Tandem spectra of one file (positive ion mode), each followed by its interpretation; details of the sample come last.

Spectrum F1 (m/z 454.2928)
282.2792 999 C18H36NO+
393.2406 303 C19H38O6P+
155.0105 273 C3H8O5P+
98.9843 103 H4O4P+
283.2826 96
300.2885 60
71.0496 53 C4H7O+
95.0857 52 C7H11+
394.2426 38
454.2922 36 precursor
81.0701 34
239.2370 33
72.0448 32
411.2512 28
109.1013 28
69.0702 27
97.1012 25
83.0858 25
142.0267 23
436.2825 11
67.0547 11
335.1884 11
62.0606 10
Assignment: Likely the lipid LPE 16:0 (C21H44NO7P, [M+H]+). Retention time: 5.7 min.

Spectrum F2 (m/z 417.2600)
417.2625 999 precursor
119.0859 179 C9H11+
125.0966 43 C8H13O+
120.0887 41
229.1426 35 C12H21O4+
361.9654 34
67.0547 33 C5H7+
405.6701 30
281.2513 27
298.2564 27
114.9901 26
135.0912 25
372.2643 25 C22H37NaO3+•
198.8975 25
Assignment: Tentative composition C23H38NaO5+. A better scan would help confirm this. Retention time: 5.8 min.

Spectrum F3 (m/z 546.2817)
361.2739 999 C23H37O3+
67.0546 555 C5H7+
95.0855 506 C7H11+
93.0698 492 C7H9+
81.0701 473 C6H9+
91.0543 457 C7H7+
79.0545 403 C6H7+
119.0856 390 C9H11+
105.0699 381 C8H9+
133.1012 267 C10H13+
121.1012 258 C9H13+
203.1791 253 C15H23+
69.0701 237 C5H9+
88.0393 230 C3H6NO2+
107.0857 223 C8H11+
131.0856 212 C10H11+
129.0547 200 C6H9O3+
98.9842 194 H4O4P+
171.1170 158 C13H15+
117.0701 139 C9H9+
145.1016 134 C11H13+
147.1171 126 C11H15+
269.2261 110 C20H29+
157.1020 109 C12H13+
57.0340 108 C3H5O+
83.0857 108 C6H11+
62.0605 100 C2H8NO+
123.0800 90 C8H11O+
Assignment: Tentatively the lipid LPS 20:4 (C26H44NO9P, [M+H]+). Retention time: 5.9 min.

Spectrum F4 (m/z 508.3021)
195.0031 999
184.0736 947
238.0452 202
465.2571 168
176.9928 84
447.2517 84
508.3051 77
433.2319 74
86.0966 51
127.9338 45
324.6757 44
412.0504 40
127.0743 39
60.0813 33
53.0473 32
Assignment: The ion is C24H47NO8P+. A better scan would help confirm this. Retention time: 5.7 min.

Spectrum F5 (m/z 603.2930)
155.0104 999 C3H8O5P+
269.2263 735 C20H29+
287.2365 689 C20H31O+
98.9840 414 H4O4P+
361.2740 294 C23H37O3+
189.1636 268 C14H21+
203.1797 237 C15H23+
133.1015 224 C10H13+
119.0858 182 C9H11+
81.0701 170 C6H9+
131.0853 169 C10H11+
317.0632 156 C9H18O10P+
105.0701 145 C8H9+
175.1482 141 C13H19+
95.0856 139 C7H11+
185.1328 139 C14H17+
121.1013 139 C9H13+
145.1010 116 C11H13+
199.1486 114 C15H19+
147.1169 107 C11H15+
157.1017 68 C12H13+
245.2269 68 C18H29+
161.1328 67 C12H17+
93.0699 66 C7H9+
259.2413 65 C19H31+
91.0542 65 C7H7+
173.1327 64 C13H17+
171.1167 62 C13H15+
Assignment: Tentative composition C29H48O11P+. Retention time: 5.9 min.

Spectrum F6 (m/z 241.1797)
71.0494 999 C4H7O+
81.0700 396 C6H9+
159.1166 321 C12H15+
93.0699 309 C7H9+
95.0854 288 C7H11+
135.1168 239 C10H15+
67.0547 204 C5H7+
149.1328 183 C11H17+
177.1276 174 C12H17O+
131.0855 170 C10H11+
133.1011 97
208.8840 83
117.0698 80 C9H9+
121.1014 65 C9H13+
231.8998 64
79.0543 60 C6H7+
209.1539 58 C13H21O2+
107.0853 57 C8H11+
185.1322 55
55.0548 45 C4H7+
91.0546 43 C7H7+
92.0569 38
73.0915 36
Assignment: Ion C14H25O3+, likely [M+H]+ of C14H24O3; structure open. Retention time: 5.8 min.
Ranked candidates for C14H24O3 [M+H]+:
  0.21 methyl 12-methoxydodeca-9,11-dienoate, COC=CC=CCCCCCCCC(=O)OC
  0.79 none of these

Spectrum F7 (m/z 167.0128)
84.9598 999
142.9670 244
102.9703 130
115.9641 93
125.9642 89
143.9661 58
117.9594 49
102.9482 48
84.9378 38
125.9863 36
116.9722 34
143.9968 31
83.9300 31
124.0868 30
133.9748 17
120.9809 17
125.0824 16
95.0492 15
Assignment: Reads as inorganic or metal-containing ion. Retention time: 5.8 min.

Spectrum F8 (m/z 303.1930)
303.1934 999 precursor
285.1821 362 C17H26NaO2+
81.0702 69 C6H9+
131.0861 58 C10H11+
145.1011 42 C11H13+
69.0704 42 C5H9+
250.0989 41
161.0961 39 C11H13O+
106.0867 37
67.0545 37 C5H7+
119.1394 36
Assignment: Tentatively the lipid FA 17:3;O (C17H28O3, [M+Na]+). Retention time: 5.8 min.

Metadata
Sample origin: Mus musculus
Acquired on: Q Exactive
Preparation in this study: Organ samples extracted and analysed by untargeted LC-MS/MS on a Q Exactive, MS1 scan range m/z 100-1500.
Sex: female
Material: lung
Project: ABX 3D Mouse Plates 22-28
Keywords: 3DMouse
